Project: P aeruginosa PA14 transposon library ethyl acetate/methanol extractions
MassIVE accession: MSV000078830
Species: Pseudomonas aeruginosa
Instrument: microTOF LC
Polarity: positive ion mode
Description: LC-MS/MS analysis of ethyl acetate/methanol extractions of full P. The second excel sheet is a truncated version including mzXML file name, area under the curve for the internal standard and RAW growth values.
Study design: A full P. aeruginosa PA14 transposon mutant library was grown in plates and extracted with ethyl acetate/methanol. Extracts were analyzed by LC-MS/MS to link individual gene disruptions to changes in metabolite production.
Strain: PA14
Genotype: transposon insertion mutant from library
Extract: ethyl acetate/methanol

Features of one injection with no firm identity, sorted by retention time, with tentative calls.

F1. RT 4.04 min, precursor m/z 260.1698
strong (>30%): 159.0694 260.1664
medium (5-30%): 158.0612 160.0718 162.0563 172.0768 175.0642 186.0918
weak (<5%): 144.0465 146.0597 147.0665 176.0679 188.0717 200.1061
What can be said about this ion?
Reads as calcium adduct ion (CaC15H26N+). Estimated probability 0.70.

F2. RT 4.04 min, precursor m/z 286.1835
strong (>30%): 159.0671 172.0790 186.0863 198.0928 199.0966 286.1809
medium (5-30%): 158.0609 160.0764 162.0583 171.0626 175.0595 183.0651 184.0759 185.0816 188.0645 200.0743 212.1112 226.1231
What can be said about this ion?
Best ion formula, uncertain: C18H24NO2+. A better scan would help confirm this.

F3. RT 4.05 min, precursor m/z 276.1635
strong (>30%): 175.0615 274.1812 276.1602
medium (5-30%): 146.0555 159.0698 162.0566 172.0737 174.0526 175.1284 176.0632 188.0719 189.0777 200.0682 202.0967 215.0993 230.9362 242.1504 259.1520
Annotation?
Reads as calcium adduct ion (CaC15H26NO+). A better scan would help confirm this. Estimated probability 0.68.

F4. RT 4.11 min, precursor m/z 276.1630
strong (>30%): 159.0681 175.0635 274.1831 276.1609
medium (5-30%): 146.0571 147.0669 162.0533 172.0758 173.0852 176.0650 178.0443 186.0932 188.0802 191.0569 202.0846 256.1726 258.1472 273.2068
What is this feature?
Best ion formula, uncertain: C16H22NO3+. A better scan would help confirm this. Estimated probability 0.66.
Peaks:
276.1609 precursor
258.1472 C16H20NO2+ (H2O lost)
202.0846 C12H12NO2+ (C4H10O lost)
186.0932 C12H12NO+ (C4H10O2 lost)
172.0758 C11H10NO+ (C5H12O2 lost)
162.0533 C9H8NO2+ (C7H14O lost)

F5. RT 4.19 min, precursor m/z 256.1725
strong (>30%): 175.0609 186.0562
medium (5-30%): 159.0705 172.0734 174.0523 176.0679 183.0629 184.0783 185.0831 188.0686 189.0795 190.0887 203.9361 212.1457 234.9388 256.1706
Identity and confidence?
Best ion formula, uncertain: C17H22NO+. Some main peaks are unassigned, so the spectrum may be mixed.

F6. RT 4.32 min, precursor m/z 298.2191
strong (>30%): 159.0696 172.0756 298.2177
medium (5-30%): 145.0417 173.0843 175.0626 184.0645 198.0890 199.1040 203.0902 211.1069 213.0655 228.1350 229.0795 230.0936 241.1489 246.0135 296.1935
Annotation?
C20H28NO+; most likely C20H27NO as [M+H]+. No structure assigned. Class: Quinolines and derivatives. Estimated probability 0.77.
Candidates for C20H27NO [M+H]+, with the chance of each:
2-[(Z)-undec-4-enyl]-1H-quinolin-4-one, CCCCCCC=CCCCc1cc(=O)c2ccccc2[nH]1: 0.07
2-undec-3-enyl-1H-quinolin-4-one, CCCCCCCC=CCCc1cc(=O)c2ccccc2[nH]1: 0.04
not listed: 0.89
Peaks:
298.2177 precursor
198.0890 C13H12NO+ (C7H16 lost)
172.0756 C11H10NO+ (C9H18 lost)

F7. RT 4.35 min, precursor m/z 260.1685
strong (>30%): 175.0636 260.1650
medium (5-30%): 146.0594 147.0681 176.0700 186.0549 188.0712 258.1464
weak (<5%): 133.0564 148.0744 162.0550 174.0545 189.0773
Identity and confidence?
C16H22NO2+; most likely C16H21NO2 as [M+H]+. No structure assigned. Estimated probability 0.76.
Candidates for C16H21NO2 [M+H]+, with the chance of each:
2-heptyl-3-hydroxy-4(1H)-Quinolone, CCCCCCCc1nc2ccccc2c(O)c1O: 0.25
not listed: 0.75
Peaks:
260.1650 precursor
188.0712 C11H10NO2+ (C5H12 lost)
176.0700 C10H10NO2+ (C6H12 lost)
174.0545 C10H8NO2+ (C6H14 lost)
162.0550 C9H8NO2+ (C7H14 lost)
146.0594 C9H8NO+ (C7H14O lost)

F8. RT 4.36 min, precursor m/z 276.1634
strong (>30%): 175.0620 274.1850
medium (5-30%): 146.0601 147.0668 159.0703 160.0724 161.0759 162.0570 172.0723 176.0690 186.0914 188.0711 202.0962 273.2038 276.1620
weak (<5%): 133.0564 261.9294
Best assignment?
Ion formula C16H22NO3+; adduct and structure open. A better scan would help confirm this.

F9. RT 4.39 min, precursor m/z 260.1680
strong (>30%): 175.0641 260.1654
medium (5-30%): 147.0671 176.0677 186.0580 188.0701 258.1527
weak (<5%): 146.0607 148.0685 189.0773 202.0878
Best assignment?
C16H22NO2+; most likely C16H21NO2 as [M+H]+. No structure assigned. Estimated probability 0.75.
Candidates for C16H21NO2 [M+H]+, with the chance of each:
2-heptyl-3-hydroxy-4(1H)-Quinolone, CCCCCCCc1nc2ccccc2c(O)c1O: 0.25
not listed: 0.75
Peaks:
260.1654 precursor
202.0878 C12H12NO2+ (C4H10 lost)
188.0701 C11H10NO2+ (C5H12 lost)
146.0607 C9H8NO+ (C7H14O lost)

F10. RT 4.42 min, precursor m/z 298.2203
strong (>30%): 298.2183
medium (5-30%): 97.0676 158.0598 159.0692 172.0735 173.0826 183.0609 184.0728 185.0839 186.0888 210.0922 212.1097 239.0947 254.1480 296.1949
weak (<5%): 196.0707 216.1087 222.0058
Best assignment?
Best ion formula, uncertain: C20H28NO+. A better scan would help confirm this.

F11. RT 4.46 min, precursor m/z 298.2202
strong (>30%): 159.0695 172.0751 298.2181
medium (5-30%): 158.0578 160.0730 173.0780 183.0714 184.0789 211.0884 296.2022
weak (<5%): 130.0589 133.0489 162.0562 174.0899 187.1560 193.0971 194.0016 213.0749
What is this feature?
Best ion formula, uncertain: C20H28NO+. A better scan would help confirm this. Estimated probability 0.80.
Peaks:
298.2181 precursor
174.0899 C11H12NO+ (C9H16 lost)
172.0751 C11H10NO+ (C9H18 lost)

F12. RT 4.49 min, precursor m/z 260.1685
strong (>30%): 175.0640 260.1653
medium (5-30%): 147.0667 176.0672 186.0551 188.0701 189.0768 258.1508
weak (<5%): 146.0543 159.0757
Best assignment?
C16H22NO2+; most likely C16H21NO2 as [M+H]+. No structure assigned. Estimated probability 0.75.
Candidates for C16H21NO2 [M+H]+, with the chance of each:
2-heptyl-3-hydroxy-4(1H)-Quinolone, CCCCCCCc1nc2ccccc2c(O)c1O: 0.24
not listed: 0.76
Peaks:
260.1653 precursor
188.0701 C11H10NO2+ (C5H12 lost)

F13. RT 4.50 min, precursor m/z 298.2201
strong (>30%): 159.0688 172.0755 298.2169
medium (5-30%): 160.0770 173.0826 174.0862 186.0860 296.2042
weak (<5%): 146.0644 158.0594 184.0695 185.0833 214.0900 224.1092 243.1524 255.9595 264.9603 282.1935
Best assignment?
[M+H]+ of C20H27NO; a weak lead is CCCCCCCCC=CCc1cc(=O)c2ccccc2[nH]1 or something close to it. Class: Quinolines and derivatives. Estimated probability 0.50.
Candidates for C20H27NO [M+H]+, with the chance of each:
CCCCCCCCC=CCc1cc(=O)c2ccccc2[nH]1: 0.50
2-[(E)-dec-1-enyl]-1-methylquinolin-4-one, CCCCCCCCC=Cc1cc(=O)c2ccccc2n1C: 0.06
2-octyl-1-prop-1-enylquinolin-4-one, CC=Cn1c(CCCCCCCC)cc(=O)c2ccccc21: 0.04
not listed: 0.40
Peaks:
298.2169 precursor
172.0755 C11H10NO+ (C9H18 lost)
160.0770 C10H10NO+ (C10H18 lost)
158.0594 C10H8NO+ (C10H20 lost)

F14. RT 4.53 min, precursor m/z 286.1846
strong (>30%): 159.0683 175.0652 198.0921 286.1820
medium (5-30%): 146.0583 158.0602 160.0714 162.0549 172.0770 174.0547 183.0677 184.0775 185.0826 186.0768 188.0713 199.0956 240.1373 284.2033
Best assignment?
[M+H]+ of C18H23NO2; best candidate, uncertain: 1-hydroxy-2-(non-1-en-1-yl)quinolin-4-one, CCCCCCCC=Cc1cc(=O)c2ccccc2n1O. Class: Quinolines and derivatives. Estimated probability 0.57.
Candidates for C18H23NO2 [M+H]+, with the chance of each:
1-hydroxy-2-(non-1-en-1-yl)quinolin-4-one, CCCCCCCC=Cc1cc(=O)c2ccccc2n1O: 0.57
CCCCCC=CCc1c(C)c(O)c2ccccc2[n+]1[O-]: 0.17
not listed: 0.26
Peaks:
286.1820 precursor
240.1373 C16H18NO+ (C2H6O lost)
198.0921 C13H12NO+ (C5H12O lost)
188.0713 C11H10NO2+ (C7H14 lost)
184.0775 C12H10NO+ (C6H14O lost)
174.0547 C10H8NO2+ (C8H16 lost)
172.0770 C11H10NO+ (C7H14O lost)
162.0549 C9H8NO2+ (C9H16 lost)
158.0602 C10H8NO+ (C8H16O lost)
146.0583 C9H8NO+ (C9H16O lost)

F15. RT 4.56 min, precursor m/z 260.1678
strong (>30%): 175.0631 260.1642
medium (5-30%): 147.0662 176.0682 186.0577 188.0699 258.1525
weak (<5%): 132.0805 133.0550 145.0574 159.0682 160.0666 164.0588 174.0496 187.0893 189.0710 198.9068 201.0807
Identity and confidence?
C16H22NO2+; most likely C16H21NO2 as [M+H]+. No structure assigned. Estimated probability 0.75.
Candidates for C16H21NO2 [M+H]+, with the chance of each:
2-heptyl-3-hydroxy-4(1H)-Quinolone, CCCCCCCc1nc2ccccc2c(O)c1O: 0.37
not listed: 0.63
Peaks:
260.1642 precursor
188.0699 C11H10NO2+ (C5H12 lost)
132.0805 C9H10N+ (C7H12O2 lost)

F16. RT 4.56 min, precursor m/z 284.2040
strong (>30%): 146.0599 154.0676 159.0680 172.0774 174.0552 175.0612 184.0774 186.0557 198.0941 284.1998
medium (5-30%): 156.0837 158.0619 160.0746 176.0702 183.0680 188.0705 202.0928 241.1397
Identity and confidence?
C19H26NO+; most likely C19H25NO as [M+H]+. No structure assigned. Some main peaks are unassigned, so the spectrum may be mixed.

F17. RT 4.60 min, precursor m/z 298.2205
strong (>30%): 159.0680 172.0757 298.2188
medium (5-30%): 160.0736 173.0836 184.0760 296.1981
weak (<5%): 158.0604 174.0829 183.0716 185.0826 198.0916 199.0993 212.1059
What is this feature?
[M+H]+ of C20H27NO; a weak lead is CCCCCCCCC=CCc1cc(=O)c2ccccc2[nH]1 or something close to it. Class: Quinolines and derivatives. Estimated probability 0.51.
Candidates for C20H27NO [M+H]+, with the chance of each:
CCCCCCCCC=CCc1cc(=O)c2ccccc2[nH]1: 0.51
2-[(E)-dec-1-enyl]-1-methylquinolin-4-one, CCCCCCCCC=Cc1cc(=O)c2ccccc2n1C: 0.06
2-octyl-1-prop-1-enylquinolin-4-one, CC=Cn1c(CCCCCCCC)cc(=O)c2ccccc21: 0.04
not listed: 0.39
Peaks:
298.2188 precursor
212.1059 C14H14NO+ (C6H14 lost)
198.0916 C13H12NO+ (C7H16 lost)
184.0760 C12H10NO+ (C8H18 lost)
172.0757 C11H10NO+ (C9H18 lost)
158.0604 C10H8NO+ (C10H20 lost)

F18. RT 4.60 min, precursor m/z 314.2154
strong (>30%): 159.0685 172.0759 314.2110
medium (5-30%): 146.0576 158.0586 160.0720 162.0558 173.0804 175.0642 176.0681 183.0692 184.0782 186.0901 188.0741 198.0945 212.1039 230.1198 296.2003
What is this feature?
C20H28NO2+; most likely C20H27NO2 as [M+H]+. No structure assigned. Estimated probability 0.73.
Peaks:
314.2110 precursor
296.2003 C20H26NO+ (H2O lost)
230.1198 C14H16NO2+ (C6H12 lost)
186.0901 C12H12NO+ (C8H16O lost)
172.0759 C11H10NO+ (C9H18O lost)
162.0558 C9H8NO2+ (C11H20 lost)
158.0586 C10H8NO+ (C10H20O lost)

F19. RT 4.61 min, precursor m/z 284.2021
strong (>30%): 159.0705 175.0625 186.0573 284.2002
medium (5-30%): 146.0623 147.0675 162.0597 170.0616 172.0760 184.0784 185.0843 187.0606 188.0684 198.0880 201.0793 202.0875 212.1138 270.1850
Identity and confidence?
Reads as calcium adduct ion (CaC13H30N3O+). Estimated probability 0.91.

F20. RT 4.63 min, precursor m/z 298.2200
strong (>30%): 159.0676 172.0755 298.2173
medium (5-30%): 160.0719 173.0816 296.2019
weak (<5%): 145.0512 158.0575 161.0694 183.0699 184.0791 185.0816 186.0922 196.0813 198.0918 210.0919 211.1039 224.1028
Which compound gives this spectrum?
[M+H]+ of C20H27NO; a weak lead is CCCCCCCCC=CCc1cc(=O)c2ccccc2[nH]1 or something close to it. Class: Quinolines and derivatives. Estimated probability 0.51.
Candidates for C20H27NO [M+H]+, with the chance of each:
CCCCCCCCC=CCc1cc(=O)c2ccccc2[nH]1: 0.51
2-[(E)-dec-1-enyl]-1-methylquinolin-4-one, CCCCCCCCC=Cc1cc(=O)c2ccccc2n1C: 0.06
2-octyl-1-prop-1-enylquinolin-4-one, CC=Cn1c(CCCCCCCC)cc(=O)c2ccccc21: 0.04
not listed: 0.39
Peaks:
298.2173 precursor
198.0918 C13H12NO+ (C7H16 lost)
186.0922 C12H12NO+ (C8H16 lost)
172.0755 C11H10NO+ (C9H18 lost)

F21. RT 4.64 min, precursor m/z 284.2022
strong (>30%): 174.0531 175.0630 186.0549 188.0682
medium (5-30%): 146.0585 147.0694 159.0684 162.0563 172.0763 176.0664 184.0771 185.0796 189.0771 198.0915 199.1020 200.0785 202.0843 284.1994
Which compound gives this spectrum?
Best ion formula, uncertain: C19H26NO+. A better scan would help confirm this. Some main peaks are unassigned, so the spectrum may be mixed.

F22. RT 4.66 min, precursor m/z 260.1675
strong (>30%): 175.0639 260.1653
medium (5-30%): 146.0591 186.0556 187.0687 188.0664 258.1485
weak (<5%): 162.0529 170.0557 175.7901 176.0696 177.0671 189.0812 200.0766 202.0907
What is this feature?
[M+H]+ of C16H21NO2; best candidate, uncertain: 2-heptyl-3-hydroxy-4(1H)-Quinolone, CCCCCCCc1nc2ccccc2c(O)c1O. Estimated probability 0.53.
Candidates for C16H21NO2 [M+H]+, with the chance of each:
2-heptyl-3-hydroxy-4(1H)-Quinolone, CCCCCCCc1nc2ccccc2c(O)c1O: 0.53
not listed: 0.47
Peaks:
260.1653 precursor
146.0591 C9H8NO+ (C7H14O lost)

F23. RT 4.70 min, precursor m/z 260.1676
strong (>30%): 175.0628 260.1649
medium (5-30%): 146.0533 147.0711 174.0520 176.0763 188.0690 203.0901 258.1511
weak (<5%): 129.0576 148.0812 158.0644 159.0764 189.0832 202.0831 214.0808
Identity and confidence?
[M+H]+ of C16H21NO2; best candidate, uncertain: 2-heptyl-3-hydroxy-4(1H)-Quinolone, CCCCCCCc1nc2ccccc2c(O)c1O. A better scan would help confirm this. Estimated probability 0.51.
Candidates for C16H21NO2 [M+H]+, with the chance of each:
2-heptyl-3-hydroxy-4(1H)-Quinolone, CCCCCCCc1nc2ccccc2c(O)c1O: 0.51
not listed: 0.49
Peaks:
260.1649 precursor
188.0690 C11H10NO2+ (C5H12 lost)

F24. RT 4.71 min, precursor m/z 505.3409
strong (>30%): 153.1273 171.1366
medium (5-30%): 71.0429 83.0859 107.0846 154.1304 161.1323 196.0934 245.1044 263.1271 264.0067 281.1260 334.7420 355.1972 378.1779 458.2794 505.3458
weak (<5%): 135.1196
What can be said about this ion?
Best ion formula, uncertain: C26H49O9+. A better scan would help confirm this. Estimated probability 0.73.
Candidates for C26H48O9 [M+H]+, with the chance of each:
Rha-C10-C10, CCCCCCCC(CC(=O)O)OC(=O)CC(CCCCCCC)OC1OC(C)C(O)C(O)C1O: 0.23
CCCCCCCCCCCC(CC(=O)OC(CCC)CC(=O)O)OC1OC(C)C(O)C(O)C1O: 0.04
not listed: 0.73
Peaks:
355.1972 C15H31O9+ (C11H18 lost)
281.1260 C11H21O8+
263.1271 C15H19O4+
245.1044 C11H17O6+
171.1366 C10H19O2+
161.1323 C12H17+
153.1273 C10H17O+
107.0846 C8H11+
83.0859 C6H11+

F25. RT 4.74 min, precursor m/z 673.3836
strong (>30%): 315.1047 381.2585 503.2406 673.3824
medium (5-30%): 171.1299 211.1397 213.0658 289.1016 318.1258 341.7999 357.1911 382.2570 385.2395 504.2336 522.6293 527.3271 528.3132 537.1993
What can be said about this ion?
Best ion formula, uncertain: C32H58NaO13+. A better scan would help confirm this. Estimated probability 0.77.
Candidates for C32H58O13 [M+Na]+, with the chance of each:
Rha-Rha-C10-C10, CCCCCCCC(CC(=O)O)OC(=O)CC(CCCCCCC)OC1OC(C)C(O)C(O)C1OC1OC(C)C(O)C(O)C1O: 0.28
CCCCCCCC(CC(=O)O)OC(=O)CC(CCCCCCC)OC1OC(C)C(O)C(OC2OC(C)C(O)C(O)C2O)C1O: 0.06
CCCCCC(C)C(CC(=O)O)OC(=O)CC(OC1OC(C)C(O)C(O)C1OC1OC(C)C(O)C(O)C1O)C(C)CCCCC: 0.03
not listed: 0.63
Peaks:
673.3824 precursor
527.3271 C28H47O9+ (C4H11NaO4 lost)
503.2406 C22H40NaO11+ (C10H18O2 lost)
385.2395 C17H37O9+
381.2585 C20H38NaO5+
